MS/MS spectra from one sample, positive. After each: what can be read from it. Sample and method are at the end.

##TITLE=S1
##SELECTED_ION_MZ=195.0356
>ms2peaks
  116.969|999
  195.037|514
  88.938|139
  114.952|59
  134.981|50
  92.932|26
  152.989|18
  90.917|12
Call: Likely inorganic or metal-containing ion. (p = 0.80). It comes off at 69 s.

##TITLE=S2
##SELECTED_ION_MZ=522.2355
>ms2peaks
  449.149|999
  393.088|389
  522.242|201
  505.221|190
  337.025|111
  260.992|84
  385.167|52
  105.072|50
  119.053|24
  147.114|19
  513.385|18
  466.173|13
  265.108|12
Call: Formula candidates: C23H40NO10S+ (75% of fragment height). It comes off at 63 s.

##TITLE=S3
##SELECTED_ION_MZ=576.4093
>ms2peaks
  576.412|999 [C30H58NO9+ (precursor)]
  559.384|207 [C30H55O9+]
  277.215|64
  233.191|40 [C16H25O+]
  177.115|36 [C11H15NO+•]
  447.257|26
  89.061|25 [C4H9O2+]
  133.087|25 [C6H13O3+]
  165.092|24 [C10H13O2+]
  460.274|21
  447.245|19
  321.243|19
  57.072|17
  104.107|14
  280.177|13 [C12H26NO6+]
  265.162|13
  209.115|12
  205.079|12
  447.278|12
  574.549|11
  359.210|10
  279.161|10 [C16H23O4+]
  515.352|9
  221.142|8
  518.339|8
  516.317|8
  281.171|8
  167.029|8
  358.223|7
  177.106|7
  121.068|6
  167.106|6
  149.025|6
  147.081|6
  205.091|6
Call: Likely Anapoe-X-114, CC(C)(C)CC(C)(C)c1ccc(OCCOCCOCCOCCOCCOCCOCCOCCO)cc1 (C30H54O9, [M+NH4]+). Class: Benzene and substituted derivatives. (p = 0.71). It comes off at 73 s.
Candidates for C30H54O9 [M+NH4]+, with the chance of each: 71% Anapoe-X-114, CC(C)(C)CC(C)(C)c1ccc(OCCOCCOCCOCCOCCOCCOCCOCCO)cc1; 4% CCCCCCCCc1ccc(OCCOCCOCCOCCOCCOCCOCCOCCO)cc1; 25% something else

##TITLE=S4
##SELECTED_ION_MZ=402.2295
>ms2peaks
  133.065|999 [C9H9O+]
  251.128|576 [C14H19O4+]
  385.200|170 [C23H29O5+]
  235.130|49
  105.070|37
  367.195|19
  235.155|14
  171.118|10
  385.317|10
Call: Best ion formula, uncertain: C23H32NO5+. (p = 0.67). It comes off at 62 s.

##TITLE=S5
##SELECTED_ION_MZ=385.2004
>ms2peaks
  133.065|999 [C9H9O+]
  251.133|351
  368.265|129
  59.064|72
  130.052|61
  119.085|22
  235.134|21
Call: Likely formula C23H28O5 ([M+H]+, ion C23H29O5+). A better scan would help confirm this. (p = 0.80). It comes off at 61 s.

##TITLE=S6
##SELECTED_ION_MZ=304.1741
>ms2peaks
  113.061|999 [C6H9O2+]
  172.113|225 [C12H14N+]
  269.167|150
  98.985|125
  304.171|120
  199.160|64
  116.055|49
  209.140|33
Call: Best ion formula, uncertain: C14H26NO6+. (p = 0.56). It comes off at 72 s.
Candidates for C14H22O6 [M+NH4]+, with the chance of each: 30% C=C(C)C(=O)OCCOCCOCCOC(=O)C(=C)C; 70% something else

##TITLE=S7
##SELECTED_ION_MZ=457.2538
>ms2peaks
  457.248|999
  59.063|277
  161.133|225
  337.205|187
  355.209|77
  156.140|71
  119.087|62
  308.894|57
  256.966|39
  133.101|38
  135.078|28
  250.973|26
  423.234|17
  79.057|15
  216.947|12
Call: Low-mass fragments fit 161.133 C12H17+, 156.140 C9H18NO+. It comes off at 62 s.

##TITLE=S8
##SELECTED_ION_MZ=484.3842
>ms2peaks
  484.384|999 [C24H54NO8+ (precursor)]
  467.360|476 [C24H51O8+]
  431.359|186
  413.346|146
  449.365|119
  327.208|94
  133.085|88 [C6H13O3+]
  89.060|86 [C4H9O2+]
  467.317|75
  403.362|70
  397.195|69
  389.346|59
  119.090|45
  217.152|44
  403.352|33
  327.187|30
  101.062|28
  83.094|27
  305.200|26
  421.394|20
  229.220|20
  88.078|19
  85.101|18
  271.194|16
  87.045|15
  57.075|15
  101.058|15
  177.110|13
  173.131|13
  185.074|7
Call: Best ion formula, uncertain: C24H54NO8+. The call may need more than this one scan. (p = 0.71). It comes off at 73 s.

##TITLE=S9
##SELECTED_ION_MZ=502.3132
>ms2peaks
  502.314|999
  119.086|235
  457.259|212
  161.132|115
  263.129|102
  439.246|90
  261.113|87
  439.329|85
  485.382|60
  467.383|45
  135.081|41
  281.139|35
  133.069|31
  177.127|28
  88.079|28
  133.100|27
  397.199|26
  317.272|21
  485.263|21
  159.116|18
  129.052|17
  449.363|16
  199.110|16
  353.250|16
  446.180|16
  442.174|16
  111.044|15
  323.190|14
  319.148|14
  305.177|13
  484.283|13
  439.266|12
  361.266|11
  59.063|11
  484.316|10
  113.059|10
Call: Low-mass fragments fit 119.086 C9H11+. Formula candidates: C22H49NO9P+ (74% of fragment height). It comes off at 65 s.

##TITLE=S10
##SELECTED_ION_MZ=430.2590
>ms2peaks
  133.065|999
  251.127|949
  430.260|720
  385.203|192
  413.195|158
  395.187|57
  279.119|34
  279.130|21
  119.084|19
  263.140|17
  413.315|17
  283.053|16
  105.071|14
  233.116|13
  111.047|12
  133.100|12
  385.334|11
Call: Neutral losses: C2H7N to 385.203. Formula candidates: C25H36NO5+ (59% of fragment height). Under C25H36NO5+: peaks explained: 385.203 C23H29O5+, 251.127 C14H19O4+, 133.065 C9H9O+. It comes off at 60 s.

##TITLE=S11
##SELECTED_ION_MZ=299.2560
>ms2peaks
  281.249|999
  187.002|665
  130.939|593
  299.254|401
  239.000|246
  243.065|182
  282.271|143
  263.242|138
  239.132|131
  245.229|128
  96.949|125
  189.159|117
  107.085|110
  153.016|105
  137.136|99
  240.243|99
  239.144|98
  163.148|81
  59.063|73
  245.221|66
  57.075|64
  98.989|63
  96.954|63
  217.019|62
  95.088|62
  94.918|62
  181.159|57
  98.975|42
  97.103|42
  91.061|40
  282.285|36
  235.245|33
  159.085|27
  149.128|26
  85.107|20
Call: Best ion formula, uncertain: C18H35O3+. Much of the strong signal is not assigned to this ion. It comes off at 61 s.

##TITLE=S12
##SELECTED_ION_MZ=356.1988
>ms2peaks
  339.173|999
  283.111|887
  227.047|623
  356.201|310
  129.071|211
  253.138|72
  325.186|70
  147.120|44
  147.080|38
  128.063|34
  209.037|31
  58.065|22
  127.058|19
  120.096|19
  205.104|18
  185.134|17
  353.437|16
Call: Neutral losses: NH3 to 339.173. Low-mass fragments fit 129.071 C10H9+. Formula candidates: C18H31NO4P+ (78% of fragment height); C23H27NNaO+ (73% of fragment height). It comes off at 70 s.

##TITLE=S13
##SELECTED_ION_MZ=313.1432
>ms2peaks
  149.024|999 [C8H5O3+]
  91.055|950 [C7H7+]
  313.145|602 [C19H21O4+ (precursor)]
  205.080|215
  215.141|114
  253.136|106
  205.090|95
  65.040|27
Call: [M+H]+ of C19H20O4; a weak lead is Benzyl butyl phthalate, CCCCOC(=O)c1ccccc1C(=O)OCc1ccccc1 or something close to it. Class: Benzene and substituted derivatives. (p = 0.51). It comes off at 69 s.
Candidates for C19H20O4 [M+H]+, with the chance of each: 51% Benzyl butyl phthalate, CCCCOC(=O)c1ccccc1C(=O)OCc1ccccc1; 49% something else

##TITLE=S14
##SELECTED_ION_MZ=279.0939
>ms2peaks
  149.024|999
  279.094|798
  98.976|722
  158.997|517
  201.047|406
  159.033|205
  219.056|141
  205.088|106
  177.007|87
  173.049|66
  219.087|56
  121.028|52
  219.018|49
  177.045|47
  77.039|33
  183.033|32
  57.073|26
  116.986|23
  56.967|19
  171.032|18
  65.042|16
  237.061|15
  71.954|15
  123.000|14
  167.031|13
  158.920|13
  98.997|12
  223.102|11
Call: The ion is C18H16OP+. Much of the strong signal is not assigned to this ion. It comes off at 69 s.

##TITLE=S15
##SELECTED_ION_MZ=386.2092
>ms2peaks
  369.183|999 [C19H30O5P+]
  313.121|970 [C15H22O5P+]
  386.209|130 [C19H33NO5P+ (precursor)]
  257.057|99 [C11H14O5P+]
  83.050|86 [C5H7O+]
  175.015|45 [C6H8O4P+]
  227.047|33
  55.057|11
Call: Best ion formula, uncertain: C19H33NO5P+. (p = 0.57). It comes off at 54 s.

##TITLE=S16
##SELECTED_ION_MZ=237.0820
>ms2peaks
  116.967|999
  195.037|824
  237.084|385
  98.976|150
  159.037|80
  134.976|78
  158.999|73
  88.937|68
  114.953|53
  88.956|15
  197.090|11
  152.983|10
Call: Probably not a sample metabolite as such: calcium adduct ion, CaC8H21O3S+. (p = 0.93). It comes off at 71 s.

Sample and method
Organism: Homo sapiens
Run details: material: serum; treatment: before aromatase inhibitor therapy; time: baseline; method: positive mode; clinical group: stopped therapy within 6 months due to arthralgia
Dataset: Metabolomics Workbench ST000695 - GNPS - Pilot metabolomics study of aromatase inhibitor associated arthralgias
